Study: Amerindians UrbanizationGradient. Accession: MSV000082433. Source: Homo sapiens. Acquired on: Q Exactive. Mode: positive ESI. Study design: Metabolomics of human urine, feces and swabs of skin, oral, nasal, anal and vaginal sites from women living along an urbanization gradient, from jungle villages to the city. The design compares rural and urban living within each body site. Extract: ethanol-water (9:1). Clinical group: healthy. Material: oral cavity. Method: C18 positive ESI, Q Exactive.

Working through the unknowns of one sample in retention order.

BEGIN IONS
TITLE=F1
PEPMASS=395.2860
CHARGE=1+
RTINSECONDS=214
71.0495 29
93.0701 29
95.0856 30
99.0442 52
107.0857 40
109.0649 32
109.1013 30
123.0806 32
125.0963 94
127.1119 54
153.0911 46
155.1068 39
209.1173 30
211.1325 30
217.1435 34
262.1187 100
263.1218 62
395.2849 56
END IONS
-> Low-mass fragments fit 109.1013 C8H13+, 107.0857 C8H11+, 95.0856 C7H11+, 93.0701 C7H9+, 71.0495 C4H7O+.

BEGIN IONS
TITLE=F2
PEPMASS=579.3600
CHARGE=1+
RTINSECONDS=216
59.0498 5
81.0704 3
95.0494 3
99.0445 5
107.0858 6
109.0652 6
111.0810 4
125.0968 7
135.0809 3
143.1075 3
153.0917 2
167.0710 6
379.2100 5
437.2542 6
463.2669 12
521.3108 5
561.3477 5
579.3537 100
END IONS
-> Low-mass fragments fit 143.1075 C8H15O2+, 111.0810 C7H11O+, 109.0652 C7H9O+, 107.0858 C8H11+, 99.0445 C5H7O2+, 95.0494 C6H7O+, 81.0704 C6H9+, 59.0498 C3H7O+. Tentative formulas, best first: C26H51N4O10+ (95% of fragment height).

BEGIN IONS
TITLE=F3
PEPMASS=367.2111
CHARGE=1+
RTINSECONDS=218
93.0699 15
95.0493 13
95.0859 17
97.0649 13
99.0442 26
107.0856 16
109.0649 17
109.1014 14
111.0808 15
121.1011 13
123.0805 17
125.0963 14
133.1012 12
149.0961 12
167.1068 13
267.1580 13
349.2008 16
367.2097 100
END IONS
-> Composition C20H31O6+; not identified further. This scan alone may not settle the call.
Peak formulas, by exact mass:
93.0699 C7H9+
95.0493 C6H7O+
95.0859 C7H11+
97.0649 C6H9O+
99.0442 C5H7O2+
107.0856 C8H11+
109.0649 C7H9O+
109.1014 C8H13+
111.0808 C7H11O+
149.0961 C10H13O+
167.1068 C10H15O2+
267.1580 C15H23O4+
349.2008 C20H29O5+ (loss of H2O)
367.2097 precursor

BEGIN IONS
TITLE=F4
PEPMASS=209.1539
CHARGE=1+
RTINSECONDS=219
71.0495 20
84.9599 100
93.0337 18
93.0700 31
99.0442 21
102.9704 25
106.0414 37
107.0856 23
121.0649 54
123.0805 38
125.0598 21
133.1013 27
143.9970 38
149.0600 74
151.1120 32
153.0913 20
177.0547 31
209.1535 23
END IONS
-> Likely formula C13H20O2 ([M+H]+, ion C13H21O2+).
Peak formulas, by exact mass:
71.0495 C4H7O+
93.0337 C6H5O+
93.0700 C7H9+
99.0442 C5H7O2+
106.0414 C7H6O+•
107.0856 C8H11+
121.0649 C8H9O+ (loss of C5H12O)
125.0598 C7H9O2+ (loss of C6H12)
151.1120 C10H15O+ (loss of C3H6O)
153.0913 C9H13O2+ (loss of C4H8)
209.1535 precursor

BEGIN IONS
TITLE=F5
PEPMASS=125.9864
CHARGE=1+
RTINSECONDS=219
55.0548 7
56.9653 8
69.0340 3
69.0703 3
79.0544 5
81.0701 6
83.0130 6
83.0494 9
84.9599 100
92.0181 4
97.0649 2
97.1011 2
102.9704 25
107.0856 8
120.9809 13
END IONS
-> No confident match or formula.

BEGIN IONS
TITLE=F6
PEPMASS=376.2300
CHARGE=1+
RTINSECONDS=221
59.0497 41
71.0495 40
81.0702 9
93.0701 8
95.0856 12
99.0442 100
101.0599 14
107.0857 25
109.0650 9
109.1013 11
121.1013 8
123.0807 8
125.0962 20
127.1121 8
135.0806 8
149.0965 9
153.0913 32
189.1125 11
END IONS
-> Tentative formulas, best first: C16H35NNaO7+ (100% of fragment height); C22H34NO2S+ (92% of fragment height). Top candidate: [M+Na]+ of C16H35NO7. Assuming C16H35NNaO7+: assigned ions: 189.1125 C9H17O4+, 153.0913 C9H13O2+, 149.0965 C10H13O+, 127.1121 C8H15O+, 109.1013 C8H13+, 109.0650 C7H9O+, 107.0857 C8H11+, 101.0599 C5H9O2+, 99.0442 C5H7O2+, 95.0856 C7H11+, 93.0701 C7H9+, 81.0702 C6H9+, 71.0495 C4H7O+, 59.0497 C3H7O+.

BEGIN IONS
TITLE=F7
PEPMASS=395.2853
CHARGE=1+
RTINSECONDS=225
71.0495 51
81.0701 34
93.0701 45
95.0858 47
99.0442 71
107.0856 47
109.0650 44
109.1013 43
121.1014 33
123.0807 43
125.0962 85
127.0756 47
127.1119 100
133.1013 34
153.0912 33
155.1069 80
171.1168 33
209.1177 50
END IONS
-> Low-mass fragments fit 171.1168 C13H15+, 109.1013 C8H13+, 107.0856 C8H11+, 95.0858 C7H11+, 93.0701 C7H9+, 81.0701 C6H9+, 71.0495 C4H7O+.

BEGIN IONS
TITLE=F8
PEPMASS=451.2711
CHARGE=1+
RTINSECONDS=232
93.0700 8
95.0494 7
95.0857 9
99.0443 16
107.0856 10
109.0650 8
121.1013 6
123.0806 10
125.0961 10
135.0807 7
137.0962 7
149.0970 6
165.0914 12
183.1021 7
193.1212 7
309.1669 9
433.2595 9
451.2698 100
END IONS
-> Mass differences fit H2O to 433.2595. Tentative formulas, best first: C25H39O7+ (90% of fragment height); C26H35N4O3+ (95% of fragment height). Assuming C25H39O7+: main product ions: 433.2595 C25H37O6+, 183.1021 C10H15O3+, 165.0914 C10H13O2+, 149.0970 C10H13O+, 137.0962 C9H13O+, 109.0650 C7H9O+, 107.0856 C8H11+, 99.0443 C5H7O2+, 95.0857 C7H11+, 95.0494 C6H7O+, 93.0700 C7H9+.

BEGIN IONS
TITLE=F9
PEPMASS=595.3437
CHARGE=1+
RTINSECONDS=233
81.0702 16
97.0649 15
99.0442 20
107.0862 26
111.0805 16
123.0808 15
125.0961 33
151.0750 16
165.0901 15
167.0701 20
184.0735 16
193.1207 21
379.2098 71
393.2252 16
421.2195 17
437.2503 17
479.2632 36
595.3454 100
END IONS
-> Ion formula probably C30H52NaO10+. This scan alone may not settle the call.
Peak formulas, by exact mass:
81.0702 C6H9+
97.0649 C6H9O+
99.0442 C5H7O2+
107.0862 C8H11+
111.0805 C7H11O+
151.0750 C9H11O2+
167.0701 C9H11O3+
184.0735 C9H12O4+•
193.1207 C10H18NaO2+
393.2252 C20H34NaO6+
421.2195 C21H34NaO7+
437.2503 C22H38NaO7+
479.2632 C24H40NaO8+
595.3454 precursor

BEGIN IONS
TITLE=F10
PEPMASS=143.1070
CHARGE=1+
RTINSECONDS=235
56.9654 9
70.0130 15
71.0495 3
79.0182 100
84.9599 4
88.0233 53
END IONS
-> Ion formula probably C8H15O2+. Another ion of the same compound would help confirm this. Some main peaks are unassigned, so the spectrum may be mixed.

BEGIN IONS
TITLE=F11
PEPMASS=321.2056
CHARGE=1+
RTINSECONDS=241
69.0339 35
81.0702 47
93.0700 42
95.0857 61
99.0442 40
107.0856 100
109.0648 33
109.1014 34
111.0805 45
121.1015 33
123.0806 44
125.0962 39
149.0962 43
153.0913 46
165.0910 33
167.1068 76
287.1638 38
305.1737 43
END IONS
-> Likely formula C19H28O4 ([M+H]+, ion C19H29O4+).
Peak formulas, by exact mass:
69.0339 C4H5O+
81.0702 C6H9+
93.0700 C7H9+
95.0857 C7H11+
99.0442 C5H7O2+
107.0856 C8H11+
109.0648 C7H9O+
109.1014 C8H13+
111.0805 C7H11O+
149.0962 C10H13O+
153.0913 C9H13O2+
165.0910 C10H13O2+
167.1068 C10H15O2+
287.1638 C18H23O3+ (loss of CH6O)
305.1737 C18H25O4+ (loss of CH4)

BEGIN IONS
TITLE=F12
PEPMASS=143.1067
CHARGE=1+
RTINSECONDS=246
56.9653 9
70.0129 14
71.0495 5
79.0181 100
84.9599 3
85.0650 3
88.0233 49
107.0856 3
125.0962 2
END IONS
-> Likely formula C8H14O2 ([M+H]+, ion C8H15O2+). Some main peaks are unassigned, so the spectrum may be mixed.

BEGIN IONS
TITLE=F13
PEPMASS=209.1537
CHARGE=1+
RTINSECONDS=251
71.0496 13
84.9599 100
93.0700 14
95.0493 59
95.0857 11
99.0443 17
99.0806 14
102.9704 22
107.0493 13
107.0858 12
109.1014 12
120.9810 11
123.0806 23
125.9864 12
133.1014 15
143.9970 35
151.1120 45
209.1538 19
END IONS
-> Likely formula C13H20O2 ([M+H]+, ion C13H21O2+).
Peak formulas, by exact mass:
71.0496 C4H7O+
93.0700 C7H9+
95.0493 C6H7O+
95.0857 C7H11+
99.0443 C5H7O2+
99.0806 C6H11O+
107.0493 C7H7O+
107.0858 C8H11+
109.1014 C8H13+
151.1120 C10H15O+ (loss of C3H6O)
209.1538 precursor

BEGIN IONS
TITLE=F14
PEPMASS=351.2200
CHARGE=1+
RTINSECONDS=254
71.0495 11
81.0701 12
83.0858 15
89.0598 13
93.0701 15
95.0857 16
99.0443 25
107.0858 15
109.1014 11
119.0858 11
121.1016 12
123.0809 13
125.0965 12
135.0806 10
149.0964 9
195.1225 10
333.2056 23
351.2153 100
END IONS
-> Low-mass fragments fit 149.0964 C10H13O+, 119.0858 C9H11+, 109.1014 C8H13+, 107.0858 C8H11+, 95.0857 C7H11+, 93.0701 C7H9+, 89.0598 C4H9O2+, 83.0858 C6H11+, 81.0701 C6H9+, 71.0495 C4H7O+. Commonly read as 89.0598 (polyethylene glycol unit), though other structures fit.

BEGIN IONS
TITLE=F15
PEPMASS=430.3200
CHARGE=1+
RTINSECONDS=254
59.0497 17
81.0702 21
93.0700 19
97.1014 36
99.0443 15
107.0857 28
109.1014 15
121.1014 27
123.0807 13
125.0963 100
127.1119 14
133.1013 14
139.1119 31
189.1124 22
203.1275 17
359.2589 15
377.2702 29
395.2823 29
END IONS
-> Mass differences fit H2O + NH3 to 395.2823. Low-mass fragments fit 109.1014 C8H13+, 107.0857 C8H11+, 99.0443 C5H7O2+, 97.1014 C7H13+, 93.0700 C7H9+, 81.0702 C6H9+, 59.0497 C3H7O+.

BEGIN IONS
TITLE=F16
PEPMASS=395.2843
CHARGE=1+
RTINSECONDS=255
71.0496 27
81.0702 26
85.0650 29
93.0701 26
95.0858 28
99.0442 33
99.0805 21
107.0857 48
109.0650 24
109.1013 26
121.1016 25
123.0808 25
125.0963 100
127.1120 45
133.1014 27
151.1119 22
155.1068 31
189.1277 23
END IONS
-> Low-mass fragments fit 127.1120 C8H15O+, 109.1013 C8H13+, 107.0857 C8H11+, 95.0858 C7H11+, 93.0701 C7H9+, 85.0650 C5H9O+, 81.0702 C6H9+, 71.0496 C4H7O+. Tentative formulas, best first: C20H43O5S+ (100% of fragment height).

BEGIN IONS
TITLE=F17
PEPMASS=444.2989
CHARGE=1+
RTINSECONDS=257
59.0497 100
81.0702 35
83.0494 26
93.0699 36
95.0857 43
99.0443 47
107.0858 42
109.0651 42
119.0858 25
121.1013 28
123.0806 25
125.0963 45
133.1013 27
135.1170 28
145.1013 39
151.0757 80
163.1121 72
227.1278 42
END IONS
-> Low-mass fragments fit 145.1013 C11H13+, 135.1170 C10H15+, 119.0858 C9H11+, 109.0651 C7H9O+, 107.0858 C8H11+, 99.0443 C5H7O2+, 95.0857 C7H11+, 93.0699 C7H9+, 83.0494 C5H7O+, 81.0702 C6H9+, 59.0497 C3H7O+.

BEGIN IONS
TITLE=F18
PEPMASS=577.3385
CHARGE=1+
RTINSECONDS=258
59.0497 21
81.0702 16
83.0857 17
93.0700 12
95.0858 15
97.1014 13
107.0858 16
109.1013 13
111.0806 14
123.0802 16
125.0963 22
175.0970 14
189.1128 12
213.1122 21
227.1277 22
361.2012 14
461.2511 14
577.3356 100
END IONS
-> Ion formula probably C30H50NaO9+.
Peak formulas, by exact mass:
59.0497 C3H7O+
81.0702 C6H9+
83.0857 C6H11+
93.0700 C7H9+
95.0858 C7H11+
97.1014 C7H13+
107.0858 C8H11+
109.1013 C8H13+
111.0806 C7H11O+
175.0970 C8H15O4+
189.1128 C9H17O4+
213.1122 C11H17O4+
227.1277 C12H19O4+
361.2012 C21H29O5+
461.2511 C24H38NaO7+
577.3356 precursor

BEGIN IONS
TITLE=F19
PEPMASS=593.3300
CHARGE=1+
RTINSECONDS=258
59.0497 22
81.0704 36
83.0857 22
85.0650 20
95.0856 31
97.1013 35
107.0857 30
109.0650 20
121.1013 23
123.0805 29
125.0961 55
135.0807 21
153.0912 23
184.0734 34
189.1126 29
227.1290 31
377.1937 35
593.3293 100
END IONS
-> Low-mass fragments fit 109.0650 C7H9O+, 107.0857 C8H11+, 97.1013 C7H13+, 95.0856 C7H11+, 85.0650 C5H9O+, 83.0857 C6H11+, 81.0704 C6H9+, 59.0497 C3H7O+. Tentative formulas, best first: C30H50NaO10+ (100% of fragment height).

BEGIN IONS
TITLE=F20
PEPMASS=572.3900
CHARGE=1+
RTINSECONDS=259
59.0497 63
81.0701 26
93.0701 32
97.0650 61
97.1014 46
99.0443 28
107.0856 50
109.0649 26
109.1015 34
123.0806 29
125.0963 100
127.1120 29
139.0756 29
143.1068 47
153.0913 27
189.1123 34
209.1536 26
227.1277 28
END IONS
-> Low-mass fragments fit 109.1015 C8H13+, 107.0856 C8H11+, 99.0443 C5H7O2+, 97.1014 C7H13+, 93.0701 C7H9+, 81.0701 C6H9+, 59.0497 C3H7O+. Tentative formulas, best first: C29H54N3O8+ (100% of fragment height).

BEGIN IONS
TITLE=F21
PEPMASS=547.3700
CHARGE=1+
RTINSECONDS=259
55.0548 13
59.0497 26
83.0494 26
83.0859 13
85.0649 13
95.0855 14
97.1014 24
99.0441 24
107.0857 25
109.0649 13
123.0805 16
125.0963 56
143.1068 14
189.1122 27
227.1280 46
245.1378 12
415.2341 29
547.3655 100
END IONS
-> Low-mass fragments fit 107.0857 C8H11+, 97.1014 C7H13+, 95.0855 C7H11+, 83.0859 C6H11+, 83.0494 C5H7O+, 59.0497 C3H7O+, 55.0548 C4H7+.

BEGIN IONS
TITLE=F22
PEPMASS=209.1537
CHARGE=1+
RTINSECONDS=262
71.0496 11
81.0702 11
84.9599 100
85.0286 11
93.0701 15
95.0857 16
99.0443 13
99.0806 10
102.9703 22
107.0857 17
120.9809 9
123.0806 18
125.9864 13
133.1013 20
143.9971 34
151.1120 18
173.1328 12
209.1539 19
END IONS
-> Likely formula C13H20O2 ([M+H]+, ion C13H21O2+).

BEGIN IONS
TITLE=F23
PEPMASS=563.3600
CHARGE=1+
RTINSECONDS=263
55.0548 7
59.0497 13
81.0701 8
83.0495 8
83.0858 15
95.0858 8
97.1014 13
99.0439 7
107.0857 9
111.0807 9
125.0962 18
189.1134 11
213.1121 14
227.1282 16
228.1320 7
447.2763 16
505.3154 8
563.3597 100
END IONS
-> Low-mass fragments fit 107.0857 C8H11+, 97.1014 C7H13+, 95.0858 C7H11+, 83.0858 C6H11+, 83.0495 C5H7O+, 81.0701 C6H9+, 59.0497 C3H7O+, 55.0548 C4H7+. Tentative formulas, best first: C32H51O8+ (96% of fragment height).

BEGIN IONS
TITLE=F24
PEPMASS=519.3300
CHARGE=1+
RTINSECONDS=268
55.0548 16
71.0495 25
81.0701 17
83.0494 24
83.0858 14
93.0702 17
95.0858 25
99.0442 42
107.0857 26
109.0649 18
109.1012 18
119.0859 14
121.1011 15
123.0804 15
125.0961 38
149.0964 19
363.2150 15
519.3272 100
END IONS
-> Low-mass fragments fit 119.0859 C9H11+, 109.1012 C8H13+, 107.0857 C8H11+, 95.0858 C7H11+, 93.0702 C7H9+, 83.0858 C6H11+, 83.0494 C5H7O+, 81.0701 C6H9+, 71.0495 C4H7O+, 55.0548 C4H7+. Tentative formulas, best first: C30H47O7+ (100% of fragment height). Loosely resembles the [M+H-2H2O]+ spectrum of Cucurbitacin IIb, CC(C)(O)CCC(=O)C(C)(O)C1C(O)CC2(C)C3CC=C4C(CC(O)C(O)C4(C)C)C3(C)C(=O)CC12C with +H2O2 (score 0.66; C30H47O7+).

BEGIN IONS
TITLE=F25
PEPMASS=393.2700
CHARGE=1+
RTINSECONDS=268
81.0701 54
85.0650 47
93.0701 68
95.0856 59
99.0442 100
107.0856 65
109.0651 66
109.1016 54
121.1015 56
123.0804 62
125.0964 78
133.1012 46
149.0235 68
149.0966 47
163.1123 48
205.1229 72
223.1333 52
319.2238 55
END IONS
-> Low-mass fragments fit 163.1123 C11H15O+, 149.0966 C10H13O+, 109.1016 C8H13+, 109.0651 C7H9O+, 107.0856 C8H11+, 95.0856 C7H11+, 93.0701 C7H9+, 85.0650 C5H9O+, 81.0701 C6H9+. Tentative formulas, best first: C17H37N4O6+ (95% of fragment height).
